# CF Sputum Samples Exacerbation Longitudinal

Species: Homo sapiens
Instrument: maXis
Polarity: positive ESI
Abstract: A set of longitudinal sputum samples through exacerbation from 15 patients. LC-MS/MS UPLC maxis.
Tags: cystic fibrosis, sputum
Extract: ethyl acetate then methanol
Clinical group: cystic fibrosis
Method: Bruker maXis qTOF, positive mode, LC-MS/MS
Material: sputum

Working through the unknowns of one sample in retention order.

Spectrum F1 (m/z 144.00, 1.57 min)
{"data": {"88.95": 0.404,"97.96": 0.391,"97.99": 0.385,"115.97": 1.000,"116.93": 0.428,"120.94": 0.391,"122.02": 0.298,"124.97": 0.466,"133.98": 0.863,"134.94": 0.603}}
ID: Reads as inorganic or metal-containing ion. Confidence 0.80.

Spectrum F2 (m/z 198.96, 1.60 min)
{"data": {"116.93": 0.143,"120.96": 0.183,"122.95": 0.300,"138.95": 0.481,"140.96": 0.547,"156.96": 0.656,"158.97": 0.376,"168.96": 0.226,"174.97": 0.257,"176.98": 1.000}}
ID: Reads as inorganic or metal-containing ion. Confidence 0.80.

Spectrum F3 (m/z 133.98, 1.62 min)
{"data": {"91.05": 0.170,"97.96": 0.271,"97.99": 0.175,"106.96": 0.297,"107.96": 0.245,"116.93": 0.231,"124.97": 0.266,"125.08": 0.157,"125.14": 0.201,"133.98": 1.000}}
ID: Reads as inorganic or metal-containing ion. A better scan would help confirm this. Confidence 0.71.

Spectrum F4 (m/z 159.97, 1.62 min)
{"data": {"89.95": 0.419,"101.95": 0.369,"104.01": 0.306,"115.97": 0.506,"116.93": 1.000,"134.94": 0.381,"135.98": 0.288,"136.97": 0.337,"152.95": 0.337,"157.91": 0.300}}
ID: Reads as inorganic or metal-containing ion. Confidence 0.65.

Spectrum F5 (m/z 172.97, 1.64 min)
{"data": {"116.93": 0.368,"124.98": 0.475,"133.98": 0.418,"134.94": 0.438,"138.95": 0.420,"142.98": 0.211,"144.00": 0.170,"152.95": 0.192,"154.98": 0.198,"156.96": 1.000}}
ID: Reads as inorganic or metal-containing ion. Confidence 0.65.

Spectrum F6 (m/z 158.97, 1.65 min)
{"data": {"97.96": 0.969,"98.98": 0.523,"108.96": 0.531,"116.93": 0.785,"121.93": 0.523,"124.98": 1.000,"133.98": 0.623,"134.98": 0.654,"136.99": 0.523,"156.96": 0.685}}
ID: Reads as inorganic or metal-containing ion. Confidence 0.65.

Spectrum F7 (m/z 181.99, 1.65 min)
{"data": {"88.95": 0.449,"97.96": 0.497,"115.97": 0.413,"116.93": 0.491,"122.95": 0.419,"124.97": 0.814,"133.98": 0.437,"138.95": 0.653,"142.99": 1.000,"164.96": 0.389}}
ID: Reads as inorganic or metal-containing ion. Confidence 0.65.

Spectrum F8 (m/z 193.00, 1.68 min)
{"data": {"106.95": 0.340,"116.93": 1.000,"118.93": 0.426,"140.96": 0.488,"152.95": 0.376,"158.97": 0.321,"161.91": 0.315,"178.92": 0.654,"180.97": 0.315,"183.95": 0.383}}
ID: Reads as inorganic or metal-containing ion. Confidence 0.65.

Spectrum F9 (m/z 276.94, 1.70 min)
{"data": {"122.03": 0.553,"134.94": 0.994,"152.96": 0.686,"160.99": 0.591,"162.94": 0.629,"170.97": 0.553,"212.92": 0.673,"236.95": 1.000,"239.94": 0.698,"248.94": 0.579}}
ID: Reads as inorganic or metal-containing ion. Confidence 0.65.

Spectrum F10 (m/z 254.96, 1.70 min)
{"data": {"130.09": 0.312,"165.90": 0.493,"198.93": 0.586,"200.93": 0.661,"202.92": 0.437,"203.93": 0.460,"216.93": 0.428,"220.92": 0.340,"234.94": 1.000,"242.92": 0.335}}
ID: Reads as inorganic or metal-containing ion. Confidence 0.65.

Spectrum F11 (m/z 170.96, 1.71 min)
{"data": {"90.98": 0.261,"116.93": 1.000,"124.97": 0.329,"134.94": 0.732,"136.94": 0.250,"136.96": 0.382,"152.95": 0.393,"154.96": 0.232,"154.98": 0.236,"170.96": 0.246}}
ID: Reads as inorganic or metal-containing ion. Confidence 0.65.

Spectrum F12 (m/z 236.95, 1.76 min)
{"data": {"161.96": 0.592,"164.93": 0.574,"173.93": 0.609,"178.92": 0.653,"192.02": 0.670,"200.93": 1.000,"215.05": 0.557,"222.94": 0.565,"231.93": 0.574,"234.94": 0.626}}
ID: Reads as inorganic or metal-containing ion. Confidence 0.65.

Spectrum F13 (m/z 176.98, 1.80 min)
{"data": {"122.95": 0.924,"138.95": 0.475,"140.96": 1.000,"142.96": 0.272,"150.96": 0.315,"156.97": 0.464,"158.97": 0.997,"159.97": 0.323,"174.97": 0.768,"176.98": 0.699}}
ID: Reads as inorganic or metal-containing ion. Confidence 0.80.

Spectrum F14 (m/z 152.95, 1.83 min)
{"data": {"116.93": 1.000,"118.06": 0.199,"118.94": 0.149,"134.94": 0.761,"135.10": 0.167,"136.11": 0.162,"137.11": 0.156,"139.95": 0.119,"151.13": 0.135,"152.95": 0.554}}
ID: Reads as inorganic or metal-containing ion. A better scan would help confirm this. Confidence 0.78.

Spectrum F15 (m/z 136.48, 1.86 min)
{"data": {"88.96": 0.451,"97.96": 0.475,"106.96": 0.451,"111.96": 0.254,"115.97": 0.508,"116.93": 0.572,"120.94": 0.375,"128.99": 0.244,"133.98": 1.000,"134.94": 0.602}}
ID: Reads as inorganic or metal-containing ion. Confidence 0.80.

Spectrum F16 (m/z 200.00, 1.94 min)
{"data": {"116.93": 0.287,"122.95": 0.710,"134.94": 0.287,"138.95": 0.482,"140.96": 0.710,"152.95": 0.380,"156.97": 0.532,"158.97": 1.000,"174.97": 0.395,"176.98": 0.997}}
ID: Reads as inorganic or metal-containing ion. Confidence 0.65.

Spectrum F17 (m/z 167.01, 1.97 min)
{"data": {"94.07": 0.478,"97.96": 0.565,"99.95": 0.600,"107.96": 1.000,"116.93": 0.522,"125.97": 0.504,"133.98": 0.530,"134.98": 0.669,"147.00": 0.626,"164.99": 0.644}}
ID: Reads as inorganic or metal-containing ion. Confidence 0.65.

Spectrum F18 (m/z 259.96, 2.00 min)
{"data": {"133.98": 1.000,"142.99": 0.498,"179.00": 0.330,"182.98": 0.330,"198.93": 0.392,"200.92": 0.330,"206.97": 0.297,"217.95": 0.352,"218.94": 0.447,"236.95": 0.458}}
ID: Reads as inorganic or metal-containing ion. Confidence 0.65.

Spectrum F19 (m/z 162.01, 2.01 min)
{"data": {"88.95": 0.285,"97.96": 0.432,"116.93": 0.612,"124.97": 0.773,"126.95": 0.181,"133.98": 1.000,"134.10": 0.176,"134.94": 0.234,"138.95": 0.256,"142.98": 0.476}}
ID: Reads as inorganic or metal-containing ion. Confidence 0.80.

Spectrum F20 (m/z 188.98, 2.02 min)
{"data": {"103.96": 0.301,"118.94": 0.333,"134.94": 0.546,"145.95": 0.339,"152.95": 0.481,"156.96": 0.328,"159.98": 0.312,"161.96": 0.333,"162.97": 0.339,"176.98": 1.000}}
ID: Reads as inorganic or metal-containing ion. Confidence 0.65.

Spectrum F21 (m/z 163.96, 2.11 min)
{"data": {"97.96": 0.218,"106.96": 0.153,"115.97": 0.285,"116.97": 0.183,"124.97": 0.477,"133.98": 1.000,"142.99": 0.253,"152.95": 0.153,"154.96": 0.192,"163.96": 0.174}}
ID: Reads as inorganic or metal-containing ion. Confidence 0.80.

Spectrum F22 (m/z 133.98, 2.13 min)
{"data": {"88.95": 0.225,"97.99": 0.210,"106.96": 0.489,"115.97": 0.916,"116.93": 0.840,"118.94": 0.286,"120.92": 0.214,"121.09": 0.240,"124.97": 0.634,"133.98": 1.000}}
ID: Reads as inorganic or metal-containing ion. Confidence 0.80.

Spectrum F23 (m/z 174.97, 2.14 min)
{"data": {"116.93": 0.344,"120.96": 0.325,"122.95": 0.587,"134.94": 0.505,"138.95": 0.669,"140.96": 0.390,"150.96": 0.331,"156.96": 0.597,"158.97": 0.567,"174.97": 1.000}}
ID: Reads as inorganic or metal-containing ion. Confidence 0.65.

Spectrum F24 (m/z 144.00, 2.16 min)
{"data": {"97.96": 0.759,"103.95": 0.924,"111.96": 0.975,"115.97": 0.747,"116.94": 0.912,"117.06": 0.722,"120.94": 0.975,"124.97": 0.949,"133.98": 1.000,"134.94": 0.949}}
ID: Reads as inorganic or metal-containing ion. Confidence 0.65.

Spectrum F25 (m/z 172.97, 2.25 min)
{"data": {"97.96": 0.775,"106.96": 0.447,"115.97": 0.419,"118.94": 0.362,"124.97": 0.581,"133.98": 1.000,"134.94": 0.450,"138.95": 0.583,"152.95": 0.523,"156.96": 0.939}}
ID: Reads as inorganic or metal-containing ion. Confidence 0.65.

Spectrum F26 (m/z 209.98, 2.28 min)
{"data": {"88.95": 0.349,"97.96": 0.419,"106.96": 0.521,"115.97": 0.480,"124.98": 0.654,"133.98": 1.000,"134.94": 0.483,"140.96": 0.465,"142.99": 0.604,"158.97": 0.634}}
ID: Reads as inorganic or metal-containing ion. Confidence 0.65.

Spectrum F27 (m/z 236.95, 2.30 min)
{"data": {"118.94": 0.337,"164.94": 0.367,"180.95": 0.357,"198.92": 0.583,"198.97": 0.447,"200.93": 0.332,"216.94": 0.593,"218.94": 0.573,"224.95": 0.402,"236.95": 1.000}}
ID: Reads as inorganic or metal-containing ion. Confidence 0.65.

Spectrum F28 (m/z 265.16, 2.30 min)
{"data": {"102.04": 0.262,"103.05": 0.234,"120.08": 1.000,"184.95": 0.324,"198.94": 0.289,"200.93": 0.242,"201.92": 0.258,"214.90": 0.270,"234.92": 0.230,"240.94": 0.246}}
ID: Tentative composition C14H21N2O3+. A better scan would help confirm this.

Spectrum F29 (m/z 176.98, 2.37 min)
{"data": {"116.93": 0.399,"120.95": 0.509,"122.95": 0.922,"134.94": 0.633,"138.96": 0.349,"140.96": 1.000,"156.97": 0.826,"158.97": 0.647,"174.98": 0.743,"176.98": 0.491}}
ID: Reads as inorganic or metal-containing ion. Confidence 0.65.

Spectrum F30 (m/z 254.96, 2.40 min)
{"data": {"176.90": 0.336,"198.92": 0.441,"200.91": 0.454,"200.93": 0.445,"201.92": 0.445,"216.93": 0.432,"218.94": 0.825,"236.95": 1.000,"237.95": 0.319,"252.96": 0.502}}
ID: Reads as inorganic or metal-containing ion. Confidence 0.65.

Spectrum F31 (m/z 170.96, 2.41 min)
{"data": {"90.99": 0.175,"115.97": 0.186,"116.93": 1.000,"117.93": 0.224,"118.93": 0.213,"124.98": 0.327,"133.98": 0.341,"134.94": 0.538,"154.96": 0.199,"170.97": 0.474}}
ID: Reads as inorganic or metal-containing ion. Confidence 0.80.

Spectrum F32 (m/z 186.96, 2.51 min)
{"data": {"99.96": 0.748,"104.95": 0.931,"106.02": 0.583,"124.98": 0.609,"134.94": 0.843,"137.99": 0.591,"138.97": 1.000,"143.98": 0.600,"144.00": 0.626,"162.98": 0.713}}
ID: Reads as inorganic or metal-containing ion. Confidence 0.65.

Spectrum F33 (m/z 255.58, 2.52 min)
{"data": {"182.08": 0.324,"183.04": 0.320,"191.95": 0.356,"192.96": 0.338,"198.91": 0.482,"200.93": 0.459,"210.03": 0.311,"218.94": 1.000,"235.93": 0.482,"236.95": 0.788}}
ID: Reads as inorganic or metal-containing ion. Confidence 0.65.

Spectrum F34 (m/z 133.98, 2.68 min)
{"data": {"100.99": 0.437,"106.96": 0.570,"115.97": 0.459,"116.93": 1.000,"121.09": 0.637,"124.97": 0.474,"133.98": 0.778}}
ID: Reads as inorganic or metal-containing ion. Confidence 0.80.
